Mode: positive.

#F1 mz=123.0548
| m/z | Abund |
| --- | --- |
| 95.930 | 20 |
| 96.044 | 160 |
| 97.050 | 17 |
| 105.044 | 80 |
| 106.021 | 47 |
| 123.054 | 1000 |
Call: Neutral losses: H2O to 105.044, HCN to 96.044. Tentative formulas, best first: C6H7N2O+ 0.86. The first would be C6H6N2O as [M+H]+. Assuming C6H7N2O+: peaks explained: 105.044 C6H5N2+, 96.044 C5H6NO+. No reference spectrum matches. RT 0.4 min.

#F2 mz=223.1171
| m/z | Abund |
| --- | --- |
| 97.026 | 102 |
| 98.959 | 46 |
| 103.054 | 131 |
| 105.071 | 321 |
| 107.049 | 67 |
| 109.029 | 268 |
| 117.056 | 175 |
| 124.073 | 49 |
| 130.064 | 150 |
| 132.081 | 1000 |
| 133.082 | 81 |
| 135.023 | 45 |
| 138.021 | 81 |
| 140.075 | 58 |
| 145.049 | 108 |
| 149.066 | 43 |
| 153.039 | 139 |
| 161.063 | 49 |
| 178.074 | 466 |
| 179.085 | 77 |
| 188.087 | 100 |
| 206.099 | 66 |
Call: No formula scored well. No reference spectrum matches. RT 0.5 min.

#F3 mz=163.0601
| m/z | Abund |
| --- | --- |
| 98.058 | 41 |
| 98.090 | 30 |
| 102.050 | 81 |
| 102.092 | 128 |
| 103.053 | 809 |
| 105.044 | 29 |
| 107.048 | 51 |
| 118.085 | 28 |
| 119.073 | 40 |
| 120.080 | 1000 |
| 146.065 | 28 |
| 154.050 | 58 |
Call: No formula scored well. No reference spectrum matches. RT 0.5 min.

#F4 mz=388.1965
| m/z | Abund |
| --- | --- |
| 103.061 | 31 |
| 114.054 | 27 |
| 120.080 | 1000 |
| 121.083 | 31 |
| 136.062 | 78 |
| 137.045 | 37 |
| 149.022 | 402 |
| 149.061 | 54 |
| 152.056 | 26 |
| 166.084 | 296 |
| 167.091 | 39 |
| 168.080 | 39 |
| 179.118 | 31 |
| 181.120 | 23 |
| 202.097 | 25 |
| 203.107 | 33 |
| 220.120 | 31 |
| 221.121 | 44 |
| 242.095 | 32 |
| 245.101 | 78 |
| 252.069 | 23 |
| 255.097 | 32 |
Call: No formula scored well. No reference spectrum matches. RT 0.6 min.

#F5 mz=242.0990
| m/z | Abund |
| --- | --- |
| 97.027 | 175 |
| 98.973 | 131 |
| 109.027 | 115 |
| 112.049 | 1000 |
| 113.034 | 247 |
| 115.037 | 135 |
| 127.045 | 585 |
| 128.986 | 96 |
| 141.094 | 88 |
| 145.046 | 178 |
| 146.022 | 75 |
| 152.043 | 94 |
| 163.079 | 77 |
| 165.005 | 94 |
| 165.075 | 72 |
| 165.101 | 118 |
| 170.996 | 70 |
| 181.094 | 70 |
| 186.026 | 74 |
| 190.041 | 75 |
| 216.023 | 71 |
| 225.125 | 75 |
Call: No formula scored well. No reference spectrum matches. RT 0.6 min.

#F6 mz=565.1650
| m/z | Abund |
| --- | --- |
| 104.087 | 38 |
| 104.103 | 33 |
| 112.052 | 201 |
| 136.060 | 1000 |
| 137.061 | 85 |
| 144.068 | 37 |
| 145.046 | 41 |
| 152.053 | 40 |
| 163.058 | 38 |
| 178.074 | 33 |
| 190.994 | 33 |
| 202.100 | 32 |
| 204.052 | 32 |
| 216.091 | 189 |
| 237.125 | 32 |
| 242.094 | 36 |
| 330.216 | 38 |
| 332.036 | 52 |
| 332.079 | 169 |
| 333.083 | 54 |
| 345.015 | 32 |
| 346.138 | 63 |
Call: Ion formula probably C20H26N10O8P+. RT 0.7 min.
Candidates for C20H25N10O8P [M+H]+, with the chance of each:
40% dApdA, Nc1ncnc2c1ncn2C1CC(O)C(COP(=O)(O)OC2CC(n3cnc4c(N)ncnc43)OC2CO)O1
3% Nc1ncnc2c1ncn2C1CC(O)C(COP(=O)(O)OCC2OC(n3cnc4c(N)ncnc43)CC2O)O1
57% something else

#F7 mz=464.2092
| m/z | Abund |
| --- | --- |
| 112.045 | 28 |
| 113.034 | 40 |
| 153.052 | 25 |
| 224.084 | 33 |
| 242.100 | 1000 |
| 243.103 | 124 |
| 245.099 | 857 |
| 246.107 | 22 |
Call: Tentative formulas, best first: C19H34N3O8S+ 0.09. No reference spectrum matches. RT 0.7 min.

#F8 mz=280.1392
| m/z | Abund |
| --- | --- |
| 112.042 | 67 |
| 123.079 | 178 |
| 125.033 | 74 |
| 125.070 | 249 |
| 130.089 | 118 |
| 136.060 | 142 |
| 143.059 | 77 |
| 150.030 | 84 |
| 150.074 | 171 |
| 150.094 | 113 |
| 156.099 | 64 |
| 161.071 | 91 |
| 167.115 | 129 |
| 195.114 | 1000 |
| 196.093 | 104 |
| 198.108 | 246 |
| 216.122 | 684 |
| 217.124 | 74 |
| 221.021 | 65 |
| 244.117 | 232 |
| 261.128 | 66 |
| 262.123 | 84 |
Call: Neutral losses: 2 H2O to 244.117, CH2O2 + H2O to 216.122. No formula scored well. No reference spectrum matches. RT 0.8 min.

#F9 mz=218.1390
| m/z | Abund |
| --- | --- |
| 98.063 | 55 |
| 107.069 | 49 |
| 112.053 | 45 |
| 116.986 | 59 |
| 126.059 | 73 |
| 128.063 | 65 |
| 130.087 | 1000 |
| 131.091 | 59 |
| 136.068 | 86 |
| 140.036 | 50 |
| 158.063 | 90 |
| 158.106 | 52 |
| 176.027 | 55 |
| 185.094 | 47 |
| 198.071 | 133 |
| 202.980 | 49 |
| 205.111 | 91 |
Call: Ion formula probably C10H20NO4+. RT 0.9 min.
Assigned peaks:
107.069 = C4H11O3+
130.087 = C6H12NO2+

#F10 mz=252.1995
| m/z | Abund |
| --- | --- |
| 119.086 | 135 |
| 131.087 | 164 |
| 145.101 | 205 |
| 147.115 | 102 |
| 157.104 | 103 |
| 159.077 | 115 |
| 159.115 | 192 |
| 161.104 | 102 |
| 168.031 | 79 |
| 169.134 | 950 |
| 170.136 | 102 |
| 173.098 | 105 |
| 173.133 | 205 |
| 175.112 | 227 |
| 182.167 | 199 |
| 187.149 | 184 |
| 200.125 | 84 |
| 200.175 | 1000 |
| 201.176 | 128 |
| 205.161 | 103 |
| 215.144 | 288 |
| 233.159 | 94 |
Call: No formula scored well. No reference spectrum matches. RT 3.3 min.

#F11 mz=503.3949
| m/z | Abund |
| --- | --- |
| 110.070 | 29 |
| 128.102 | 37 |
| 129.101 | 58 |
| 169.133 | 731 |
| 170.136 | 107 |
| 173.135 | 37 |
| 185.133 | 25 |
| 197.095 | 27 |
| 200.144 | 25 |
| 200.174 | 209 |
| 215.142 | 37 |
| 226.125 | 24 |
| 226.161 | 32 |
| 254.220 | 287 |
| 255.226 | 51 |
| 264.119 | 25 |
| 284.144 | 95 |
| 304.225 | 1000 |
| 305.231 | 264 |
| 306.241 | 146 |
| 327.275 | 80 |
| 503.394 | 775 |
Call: Tentative formulas, best first: C29H51N4O3+ 0.10. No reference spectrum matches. RT 3.3 min.

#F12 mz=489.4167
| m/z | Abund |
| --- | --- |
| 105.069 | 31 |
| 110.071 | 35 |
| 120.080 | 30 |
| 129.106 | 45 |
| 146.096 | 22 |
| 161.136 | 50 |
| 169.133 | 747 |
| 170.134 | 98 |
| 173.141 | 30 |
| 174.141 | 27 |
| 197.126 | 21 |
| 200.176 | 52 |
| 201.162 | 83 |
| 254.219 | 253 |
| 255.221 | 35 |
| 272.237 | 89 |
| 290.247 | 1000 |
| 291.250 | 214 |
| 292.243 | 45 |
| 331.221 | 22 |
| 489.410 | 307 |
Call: Tentative formulas, best first: C29H53N4O2+ 0.08. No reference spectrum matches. RT 3.6 min.

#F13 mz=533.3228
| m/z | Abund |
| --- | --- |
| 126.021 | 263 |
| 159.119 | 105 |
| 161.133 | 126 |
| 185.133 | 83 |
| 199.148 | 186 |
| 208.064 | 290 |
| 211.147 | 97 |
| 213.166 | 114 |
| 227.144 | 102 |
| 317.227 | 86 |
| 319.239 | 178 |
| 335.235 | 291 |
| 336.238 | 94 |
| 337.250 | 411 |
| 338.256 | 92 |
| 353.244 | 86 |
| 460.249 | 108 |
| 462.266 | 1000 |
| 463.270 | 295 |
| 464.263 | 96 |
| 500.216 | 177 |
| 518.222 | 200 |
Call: Likely Taurocholic acid, CC(CCC(=O)NCCS(=O)(=O)O)C1CCC2C3C(O)CC4CC(O)CCC4(C)C3CC(O)C12C or a close isomer (C26H45NO7S, [M+NH4]+). RT 3.7 min.
Candidates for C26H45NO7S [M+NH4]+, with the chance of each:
24% Taurocholic acid, CC(CCC(=O)NCCS(=O)(=O)O)C1CCC2C3C(O)CC4CC(O)CCC4(C)C3CC(O)C12C
9% CC(CCC(=O)NCCS(=O)(=O)O)C1CCC2C3(O)CCC4CC(O)CCC4(C)C3CC(O)C12C
7% CC(CCC(=O)NCCS(=O)(=O)O)C1CCC2(O)C3C(O)CC4CC(O)CCC4(C)C3CCC12C
6% taurohyocholic acid, CC(CCC(=O)NCCS(=O)(=O)O)C1CCC2C3C(O)C(O)C4CC(O)CCC4(C)C3CCC12C
6% CC(CCC(=O)NCCS(=O)(=O)O)C1CCC2C3C(O)CC4CC(O)CCC4(C)C3C(O)CC12C
48% something else
Assigned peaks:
126.021 = C2H8NO3S+
159.119 = C9H19S+
161.133 = C12H17+
185.133 = C14H17+
199.148 = C15H19+
208.064 = C7H14NO4S+
211.147 = C16H19+
213.166 = C13H25S+
227.144 = C13H23OS+
317.227 = C16H33N2O2S+
462.266 = C26H40NO4S+
464.263 = C22H42NO7S+

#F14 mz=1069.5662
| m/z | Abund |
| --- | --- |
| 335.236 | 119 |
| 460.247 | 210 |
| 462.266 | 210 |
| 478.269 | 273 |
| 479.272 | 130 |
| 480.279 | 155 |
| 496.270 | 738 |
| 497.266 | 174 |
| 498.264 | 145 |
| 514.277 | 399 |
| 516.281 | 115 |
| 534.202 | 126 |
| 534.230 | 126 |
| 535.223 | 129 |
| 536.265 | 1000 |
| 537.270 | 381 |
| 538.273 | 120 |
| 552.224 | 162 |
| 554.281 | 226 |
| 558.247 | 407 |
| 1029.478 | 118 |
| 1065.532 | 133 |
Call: Ion formula probably C52H93O18S2+. Another ion of the same compound would help confirm this. Some main peaks are unassigned, so the spectrum may be mixed. RT 3.9 min.

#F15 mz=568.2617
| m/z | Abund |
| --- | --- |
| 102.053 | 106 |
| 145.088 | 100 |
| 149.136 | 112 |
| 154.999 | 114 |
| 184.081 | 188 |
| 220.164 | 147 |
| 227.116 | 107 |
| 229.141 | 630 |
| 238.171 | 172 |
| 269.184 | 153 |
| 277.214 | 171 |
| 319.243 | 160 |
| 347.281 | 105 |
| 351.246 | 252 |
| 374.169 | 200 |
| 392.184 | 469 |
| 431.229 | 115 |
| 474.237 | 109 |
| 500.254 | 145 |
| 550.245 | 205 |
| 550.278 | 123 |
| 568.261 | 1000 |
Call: Low-mass fragments fit 102.053 C4H8NO2+. No formula scored well. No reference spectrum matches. RT 4.6 min.

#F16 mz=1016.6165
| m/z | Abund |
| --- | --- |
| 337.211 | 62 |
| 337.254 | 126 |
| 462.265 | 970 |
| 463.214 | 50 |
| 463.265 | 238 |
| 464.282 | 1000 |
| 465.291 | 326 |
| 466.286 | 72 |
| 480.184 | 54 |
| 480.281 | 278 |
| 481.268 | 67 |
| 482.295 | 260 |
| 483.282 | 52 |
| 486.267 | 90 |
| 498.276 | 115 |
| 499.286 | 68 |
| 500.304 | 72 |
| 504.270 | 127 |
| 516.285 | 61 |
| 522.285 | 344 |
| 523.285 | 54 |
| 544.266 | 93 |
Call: Ion formula probably C52H94N3O12S2+. Another ion of the same compound would help confirm this. RT 4.7 min.

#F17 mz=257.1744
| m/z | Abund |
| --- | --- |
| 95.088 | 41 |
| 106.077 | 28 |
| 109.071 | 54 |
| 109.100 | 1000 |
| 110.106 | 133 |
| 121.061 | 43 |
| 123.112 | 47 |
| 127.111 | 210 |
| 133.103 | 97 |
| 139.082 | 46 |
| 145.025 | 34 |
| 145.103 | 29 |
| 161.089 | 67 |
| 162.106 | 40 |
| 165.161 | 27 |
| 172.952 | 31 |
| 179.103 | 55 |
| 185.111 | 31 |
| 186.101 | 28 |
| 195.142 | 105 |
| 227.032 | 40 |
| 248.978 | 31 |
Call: Ion formula probably C14H25O4+. The call may need more than this one scan. RT 4.8 min.
Assigned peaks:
109.100 = C8H13+
127.111 = C8H15O+

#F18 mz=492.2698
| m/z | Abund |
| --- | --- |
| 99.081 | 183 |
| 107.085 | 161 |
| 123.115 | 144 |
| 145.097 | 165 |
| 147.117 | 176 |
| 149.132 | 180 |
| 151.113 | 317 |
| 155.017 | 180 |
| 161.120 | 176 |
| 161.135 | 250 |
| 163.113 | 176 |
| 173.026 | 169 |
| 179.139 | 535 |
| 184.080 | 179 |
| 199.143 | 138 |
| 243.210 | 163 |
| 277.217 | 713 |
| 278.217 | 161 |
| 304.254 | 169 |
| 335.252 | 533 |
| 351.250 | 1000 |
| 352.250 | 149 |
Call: Neutral losses: C2H8NO4P to 351.250. Low-mass fragments fit 149.132 C11H17+, 147.117 C11H15+, 99.081 C6H11O+. No formula scored well. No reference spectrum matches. RT 5.0 min.

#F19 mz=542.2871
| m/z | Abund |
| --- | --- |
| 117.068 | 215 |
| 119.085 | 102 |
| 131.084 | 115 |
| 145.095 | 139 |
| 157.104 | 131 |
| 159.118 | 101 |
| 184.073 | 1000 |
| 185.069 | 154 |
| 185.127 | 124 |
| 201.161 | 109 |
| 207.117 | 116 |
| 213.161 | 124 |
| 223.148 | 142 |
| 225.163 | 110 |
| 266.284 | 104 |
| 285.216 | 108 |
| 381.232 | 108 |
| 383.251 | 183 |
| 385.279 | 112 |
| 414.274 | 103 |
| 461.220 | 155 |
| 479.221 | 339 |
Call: Low-mass fragments fit 145.095 C6H13N2O2+. No formula scored well. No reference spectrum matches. RT 5.2 min.

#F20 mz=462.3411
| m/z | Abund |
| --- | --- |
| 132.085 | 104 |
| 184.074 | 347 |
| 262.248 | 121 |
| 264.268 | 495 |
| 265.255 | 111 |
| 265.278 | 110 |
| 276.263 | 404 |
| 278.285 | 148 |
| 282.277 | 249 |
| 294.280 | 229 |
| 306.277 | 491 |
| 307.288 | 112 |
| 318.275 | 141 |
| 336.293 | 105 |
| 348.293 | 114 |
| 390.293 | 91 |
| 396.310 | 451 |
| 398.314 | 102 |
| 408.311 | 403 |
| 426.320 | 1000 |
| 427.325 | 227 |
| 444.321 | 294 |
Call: Neutral losses: 2 H2O to 426.320, 3 H2O to 408.311, C6H12O6 to 282.277. No formula scored well. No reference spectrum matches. RT 5.3 min.

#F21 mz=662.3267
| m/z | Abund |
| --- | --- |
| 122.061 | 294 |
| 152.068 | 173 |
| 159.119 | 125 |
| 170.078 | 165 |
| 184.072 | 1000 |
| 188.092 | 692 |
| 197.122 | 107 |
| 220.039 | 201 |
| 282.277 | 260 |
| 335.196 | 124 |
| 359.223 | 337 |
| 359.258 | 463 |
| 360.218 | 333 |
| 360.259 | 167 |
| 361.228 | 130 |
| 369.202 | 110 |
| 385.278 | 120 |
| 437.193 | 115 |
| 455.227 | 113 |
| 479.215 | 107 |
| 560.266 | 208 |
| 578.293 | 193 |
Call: Ion formula probably C29H54NNaO12P+. Another ion of the same compound would help confirm this. RT 5.4 min.
Assigned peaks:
122.061 = C7H8NO+
152.068 = C6H11NNaO2+
170.078 = C6H13NNaO3+
188.092 = C8H14NO4+
282.277 = C18H36NO+
359.258 = C23H35O3+
369.202 = C16H34O7P+

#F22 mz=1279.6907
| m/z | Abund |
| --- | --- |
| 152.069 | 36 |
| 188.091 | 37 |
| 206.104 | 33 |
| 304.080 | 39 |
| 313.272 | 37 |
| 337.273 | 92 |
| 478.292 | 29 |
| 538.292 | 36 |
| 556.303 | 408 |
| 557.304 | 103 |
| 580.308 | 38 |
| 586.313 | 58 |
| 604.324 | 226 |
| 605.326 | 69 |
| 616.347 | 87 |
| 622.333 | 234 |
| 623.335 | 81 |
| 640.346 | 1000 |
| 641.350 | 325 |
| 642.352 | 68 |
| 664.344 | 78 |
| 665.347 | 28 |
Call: Ion formula probably C58H109N2O24P2+. Another ion of the same compound would help confirm this. Some main peaks are unassigned, so the spectrum may be mixed. RT 5.6 min.

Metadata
Source given for the study: animalia
Acquired on: maXis
Preparation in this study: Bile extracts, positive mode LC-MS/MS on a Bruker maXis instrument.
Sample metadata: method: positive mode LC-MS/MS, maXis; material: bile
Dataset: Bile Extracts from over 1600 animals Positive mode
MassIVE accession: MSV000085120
